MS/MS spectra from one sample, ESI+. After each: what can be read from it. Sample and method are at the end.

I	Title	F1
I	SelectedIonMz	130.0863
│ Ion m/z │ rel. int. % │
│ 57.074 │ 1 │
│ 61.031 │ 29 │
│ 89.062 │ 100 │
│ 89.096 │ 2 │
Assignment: Ion formula probably C6H12NO2+. A better scan would help confirm this. Some main peaks are unassigned, so the spectrum may be mixed. Retention 878 s.

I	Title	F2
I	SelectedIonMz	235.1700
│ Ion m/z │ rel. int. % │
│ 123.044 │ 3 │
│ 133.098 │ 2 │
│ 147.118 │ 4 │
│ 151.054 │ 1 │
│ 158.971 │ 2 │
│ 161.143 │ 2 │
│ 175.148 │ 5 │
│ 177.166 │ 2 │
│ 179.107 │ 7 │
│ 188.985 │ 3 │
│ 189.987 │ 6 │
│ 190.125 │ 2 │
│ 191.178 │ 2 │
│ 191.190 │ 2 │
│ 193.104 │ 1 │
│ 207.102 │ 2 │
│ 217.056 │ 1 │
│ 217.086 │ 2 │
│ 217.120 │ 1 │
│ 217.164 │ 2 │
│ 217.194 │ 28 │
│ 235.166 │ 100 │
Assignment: Neutral losses: C4H8 to 179.107, C2H4O2 to 175.148. Low-mass fragments fit 147.118 C11H15+. Retention 880 s.

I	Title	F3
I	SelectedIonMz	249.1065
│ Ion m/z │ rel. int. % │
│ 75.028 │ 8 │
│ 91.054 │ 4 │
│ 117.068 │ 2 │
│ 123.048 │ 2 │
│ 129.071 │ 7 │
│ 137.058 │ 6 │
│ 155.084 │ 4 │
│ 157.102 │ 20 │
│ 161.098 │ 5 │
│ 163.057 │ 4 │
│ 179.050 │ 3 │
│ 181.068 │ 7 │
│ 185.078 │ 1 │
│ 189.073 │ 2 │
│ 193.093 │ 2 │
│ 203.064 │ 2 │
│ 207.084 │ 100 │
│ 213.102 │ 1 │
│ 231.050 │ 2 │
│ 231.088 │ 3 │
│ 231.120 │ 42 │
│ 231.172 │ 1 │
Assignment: Low-mass fragments fit 157.102 C12H13+, 129.071 C10H9+. Retention 880 s.

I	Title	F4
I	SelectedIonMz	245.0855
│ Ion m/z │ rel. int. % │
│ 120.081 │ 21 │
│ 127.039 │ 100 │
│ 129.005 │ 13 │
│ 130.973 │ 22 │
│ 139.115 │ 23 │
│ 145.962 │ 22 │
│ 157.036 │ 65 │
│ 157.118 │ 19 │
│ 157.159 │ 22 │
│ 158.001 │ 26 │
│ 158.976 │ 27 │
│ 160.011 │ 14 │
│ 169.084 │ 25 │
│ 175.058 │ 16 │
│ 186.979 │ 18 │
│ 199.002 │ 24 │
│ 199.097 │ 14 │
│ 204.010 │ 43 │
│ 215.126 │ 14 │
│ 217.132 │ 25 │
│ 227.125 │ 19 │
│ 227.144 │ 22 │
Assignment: No confident match or formula. Retention 881 s.

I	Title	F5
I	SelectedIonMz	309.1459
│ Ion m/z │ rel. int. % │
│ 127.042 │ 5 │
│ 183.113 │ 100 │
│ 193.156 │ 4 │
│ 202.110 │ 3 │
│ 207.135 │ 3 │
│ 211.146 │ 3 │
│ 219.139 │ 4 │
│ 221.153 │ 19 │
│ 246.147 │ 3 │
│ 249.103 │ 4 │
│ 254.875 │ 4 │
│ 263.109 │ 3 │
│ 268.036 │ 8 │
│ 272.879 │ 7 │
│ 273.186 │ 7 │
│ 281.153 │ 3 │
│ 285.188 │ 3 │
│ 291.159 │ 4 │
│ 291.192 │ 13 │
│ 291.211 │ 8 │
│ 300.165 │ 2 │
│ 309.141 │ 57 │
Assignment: Tentative formulas, best first: C15H21N2O5+ (51% of fragment height). Retention 882 s.

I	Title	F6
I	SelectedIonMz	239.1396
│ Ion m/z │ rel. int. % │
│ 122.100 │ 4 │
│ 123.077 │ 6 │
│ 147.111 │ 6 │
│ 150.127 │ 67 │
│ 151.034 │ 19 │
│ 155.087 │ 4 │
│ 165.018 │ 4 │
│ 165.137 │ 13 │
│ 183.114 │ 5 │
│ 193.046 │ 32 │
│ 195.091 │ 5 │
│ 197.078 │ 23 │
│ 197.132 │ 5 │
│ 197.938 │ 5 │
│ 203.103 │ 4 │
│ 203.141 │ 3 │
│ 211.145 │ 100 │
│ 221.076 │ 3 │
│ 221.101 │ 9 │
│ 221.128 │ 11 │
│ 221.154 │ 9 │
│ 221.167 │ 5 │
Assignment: Neutral losses: H2O to 221.128, CO to 211.145. Retention 887 s.

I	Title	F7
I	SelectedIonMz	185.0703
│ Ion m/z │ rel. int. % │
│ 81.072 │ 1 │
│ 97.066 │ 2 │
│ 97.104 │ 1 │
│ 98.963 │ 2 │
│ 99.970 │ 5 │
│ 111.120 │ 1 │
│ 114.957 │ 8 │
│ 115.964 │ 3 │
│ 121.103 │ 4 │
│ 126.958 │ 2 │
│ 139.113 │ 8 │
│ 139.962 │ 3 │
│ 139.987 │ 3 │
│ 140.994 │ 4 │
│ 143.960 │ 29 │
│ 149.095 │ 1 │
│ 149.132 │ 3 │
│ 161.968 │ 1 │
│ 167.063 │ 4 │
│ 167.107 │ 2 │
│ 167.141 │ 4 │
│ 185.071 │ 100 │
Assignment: No confident match or formula. Retention 892 s.

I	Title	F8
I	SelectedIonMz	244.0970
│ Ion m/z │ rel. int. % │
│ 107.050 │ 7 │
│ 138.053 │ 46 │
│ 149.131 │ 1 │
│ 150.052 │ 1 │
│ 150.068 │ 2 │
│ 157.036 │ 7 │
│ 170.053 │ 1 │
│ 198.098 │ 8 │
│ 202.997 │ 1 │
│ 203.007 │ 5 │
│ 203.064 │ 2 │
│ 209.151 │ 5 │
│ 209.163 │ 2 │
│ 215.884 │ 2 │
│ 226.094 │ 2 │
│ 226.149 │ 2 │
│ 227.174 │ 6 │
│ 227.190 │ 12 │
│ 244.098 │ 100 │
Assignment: Ion formula probably C14H14NO3+. Retention 893 s.

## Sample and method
Mass spectrometer: TripleTOF 5600
Material: culture medium
Run type: medium control
Treatment: 5.13 M NaCl
Method: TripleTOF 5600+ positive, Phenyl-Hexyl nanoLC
Title: Untargeted Metabolomics of cell-free extracts from Aspergillus sydowii grown under low- and high-salt conditions
